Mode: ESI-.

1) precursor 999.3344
strong (>30%): 255.030 284.033 [C15H8O6-•] 285.040 405.176 593.151 [C27H29O15-]
medium (5-30%): 181.123 [C11H17O2-] 225.113 [C12H17O4-] 227.035 [C13H7O4-] 229.050 [C13H9O4-] 594.154
Which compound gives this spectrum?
Ion formula probably C45H59O25-. CE 27.5.

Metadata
Source given for the study: Melia azedarach
Mass spectrometer: Q Exactive
Dataset: Reference metabolome of Melia azedarach, several tissues, redundant spectra removed
